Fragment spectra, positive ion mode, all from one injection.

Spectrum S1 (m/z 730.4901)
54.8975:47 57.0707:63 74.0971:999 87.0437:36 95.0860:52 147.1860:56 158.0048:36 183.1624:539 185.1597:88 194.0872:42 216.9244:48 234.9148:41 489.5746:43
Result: Formula candidates: C42H68NO9+ (score 0.43, explains 58%). By mass alone: 95.0860 C7H11+, 74.0971 C4H12N+, 57.0707 C4H9+. Retention time: 412 s.

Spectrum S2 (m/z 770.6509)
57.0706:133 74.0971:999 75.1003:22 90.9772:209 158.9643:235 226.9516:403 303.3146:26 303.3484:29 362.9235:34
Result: Tentatively the lipid HexCer 39:1;O2 (C45H87NO8, [M+H]+). (p = 0.51). Retention time: 414 s.

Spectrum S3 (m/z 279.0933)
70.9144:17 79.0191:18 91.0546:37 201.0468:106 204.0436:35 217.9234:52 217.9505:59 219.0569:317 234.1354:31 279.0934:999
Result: Ion formula probably C18H16OP+. A better scan would help confirm this. Retention time: 418 s.

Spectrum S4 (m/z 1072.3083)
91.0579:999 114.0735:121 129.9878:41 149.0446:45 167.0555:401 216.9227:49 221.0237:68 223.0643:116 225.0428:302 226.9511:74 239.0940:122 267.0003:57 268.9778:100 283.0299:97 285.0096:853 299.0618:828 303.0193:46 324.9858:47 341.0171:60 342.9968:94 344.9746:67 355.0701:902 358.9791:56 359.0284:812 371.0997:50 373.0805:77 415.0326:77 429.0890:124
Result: Reads as siloxane background ion. (p = 0.95). Retention time: 423 s.

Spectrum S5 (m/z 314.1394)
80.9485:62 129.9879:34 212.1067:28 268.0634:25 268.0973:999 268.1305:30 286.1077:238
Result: Formula candidates: C18H20NO4+ (score 0.95, explains 41%). If right, neutral C18H19NO4, [M+H]+. Precursor loses C2H4 to 286.1077, C2H6O to 268.0973. Retention time: 429 s.

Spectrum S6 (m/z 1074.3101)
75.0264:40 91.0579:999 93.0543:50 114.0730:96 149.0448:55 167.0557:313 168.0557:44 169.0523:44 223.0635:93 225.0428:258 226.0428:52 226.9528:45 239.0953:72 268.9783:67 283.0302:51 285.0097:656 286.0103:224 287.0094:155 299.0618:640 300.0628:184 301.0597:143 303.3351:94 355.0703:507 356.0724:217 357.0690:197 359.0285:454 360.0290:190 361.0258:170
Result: Reads as siloxane background ion. (p = 0.95). Retention time: 440 s.

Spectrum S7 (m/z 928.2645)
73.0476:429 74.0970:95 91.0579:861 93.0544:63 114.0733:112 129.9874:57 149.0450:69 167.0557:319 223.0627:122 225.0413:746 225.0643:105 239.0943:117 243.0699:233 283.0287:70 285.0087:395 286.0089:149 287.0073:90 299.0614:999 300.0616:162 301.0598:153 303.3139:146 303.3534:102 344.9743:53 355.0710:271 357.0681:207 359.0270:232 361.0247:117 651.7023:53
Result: Reads as siloxane background ion. (p = 0.95). Retention time: 450 s.

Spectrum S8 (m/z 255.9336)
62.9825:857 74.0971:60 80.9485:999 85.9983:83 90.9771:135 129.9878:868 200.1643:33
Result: Reads as inorganic or metal-containing ion. (p = 0.80). Retention time: 452 s.

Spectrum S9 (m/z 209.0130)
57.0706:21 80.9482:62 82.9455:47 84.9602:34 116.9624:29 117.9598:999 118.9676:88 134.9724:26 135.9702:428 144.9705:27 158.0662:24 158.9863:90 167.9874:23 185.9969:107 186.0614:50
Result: Reads as inorganic or metal-containing ion. (p = 0.80). Retention time: 457 s.

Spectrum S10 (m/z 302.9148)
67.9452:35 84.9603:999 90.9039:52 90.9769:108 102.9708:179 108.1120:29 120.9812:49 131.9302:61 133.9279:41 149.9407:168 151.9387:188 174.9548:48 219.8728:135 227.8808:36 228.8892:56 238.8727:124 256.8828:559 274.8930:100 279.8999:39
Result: Reads as inorganic or metal-containing ion. (p = 0.80). Retention time: 459 s.

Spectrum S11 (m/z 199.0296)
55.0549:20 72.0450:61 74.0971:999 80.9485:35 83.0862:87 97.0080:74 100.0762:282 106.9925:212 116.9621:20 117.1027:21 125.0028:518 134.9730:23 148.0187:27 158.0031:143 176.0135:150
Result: By mass alone: 72.0450 C3H6NO+. Retention time: 461 s.

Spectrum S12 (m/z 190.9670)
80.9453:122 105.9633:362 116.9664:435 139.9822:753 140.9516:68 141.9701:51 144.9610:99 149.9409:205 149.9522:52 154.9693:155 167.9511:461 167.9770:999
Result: Reads as inorganic or metal-containing ion. (p = 0.80). Retention time: 462 s.

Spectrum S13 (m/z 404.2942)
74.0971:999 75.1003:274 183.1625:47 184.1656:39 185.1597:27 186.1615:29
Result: Formula candidates: C28H38NO+ (score 0.56, explains 48%). If right, neutral C28H37NO, [M+H]+. By mass alone: 74.0971 C4H12N+. Retention time: 468 s.

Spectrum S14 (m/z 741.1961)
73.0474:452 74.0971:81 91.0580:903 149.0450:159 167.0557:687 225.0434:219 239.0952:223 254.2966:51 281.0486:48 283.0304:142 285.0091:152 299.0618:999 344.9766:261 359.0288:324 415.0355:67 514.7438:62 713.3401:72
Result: Reads as siloxane background ion. (p = 0.95). Retention time: 491 s.

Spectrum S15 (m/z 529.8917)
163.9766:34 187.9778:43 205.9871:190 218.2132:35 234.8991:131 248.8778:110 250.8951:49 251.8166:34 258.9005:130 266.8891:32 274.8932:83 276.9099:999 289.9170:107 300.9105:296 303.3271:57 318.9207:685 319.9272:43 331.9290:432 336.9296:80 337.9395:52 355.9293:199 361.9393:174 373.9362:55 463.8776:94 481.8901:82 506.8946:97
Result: Reads as inorganic or metal-containing ion. (p = 0.80). Retention time: 515 s.

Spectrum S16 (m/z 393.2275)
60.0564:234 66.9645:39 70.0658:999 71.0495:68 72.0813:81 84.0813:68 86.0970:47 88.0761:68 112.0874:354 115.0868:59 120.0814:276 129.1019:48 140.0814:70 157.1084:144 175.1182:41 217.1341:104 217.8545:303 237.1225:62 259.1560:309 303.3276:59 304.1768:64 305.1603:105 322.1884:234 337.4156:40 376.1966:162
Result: By mass alone: 157.1084 C6H13N4O+, 120.0814 C8H10N+, 112.0874 C5H10N3+, 72.0813 C4H10N+, 70.0658 C4H8N+. Often a marker: 120.0814 (phenylalanine immonium), 70.0658 (proline immonium); isomers are possible. Retention time: 515 s.

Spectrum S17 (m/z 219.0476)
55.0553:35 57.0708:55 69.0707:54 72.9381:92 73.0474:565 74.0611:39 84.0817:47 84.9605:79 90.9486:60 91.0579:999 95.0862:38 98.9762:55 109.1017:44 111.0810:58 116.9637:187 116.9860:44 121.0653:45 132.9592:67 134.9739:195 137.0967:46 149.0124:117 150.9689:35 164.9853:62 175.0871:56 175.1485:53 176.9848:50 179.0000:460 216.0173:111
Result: Ion formula probably C12H11O2S+. The call may need more than this one scan. Much of the strong signal is not assigned to this ion. Retention time: 516 s.

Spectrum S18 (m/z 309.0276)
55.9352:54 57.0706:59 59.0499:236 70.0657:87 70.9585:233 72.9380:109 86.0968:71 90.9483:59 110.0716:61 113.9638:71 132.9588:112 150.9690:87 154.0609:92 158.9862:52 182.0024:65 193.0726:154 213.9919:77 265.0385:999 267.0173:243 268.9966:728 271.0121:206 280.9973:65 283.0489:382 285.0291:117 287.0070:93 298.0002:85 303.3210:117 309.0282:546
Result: Precursor loses C2H2O to 267.0173, CO2 to 265.0385. By mass alone: 86.0968 C5H12N+, 70.0657 C4H8N+, 59.0499 C3H7O+, 57.0706 C4H9+. Retention time: 516 s.

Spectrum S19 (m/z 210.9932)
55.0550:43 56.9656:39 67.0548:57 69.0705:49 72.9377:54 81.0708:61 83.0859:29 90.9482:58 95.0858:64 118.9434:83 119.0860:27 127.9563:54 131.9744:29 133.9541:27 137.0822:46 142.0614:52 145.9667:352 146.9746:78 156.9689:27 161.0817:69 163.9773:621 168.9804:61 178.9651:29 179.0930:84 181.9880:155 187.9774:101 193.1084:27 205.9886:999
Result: Reads as inorganic or metal-containing ion. (p = 0.80). Retention time: 516 s.

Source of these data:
Run type: pooled QC
Project: ChemProp2-Xenobiotic Metabolism
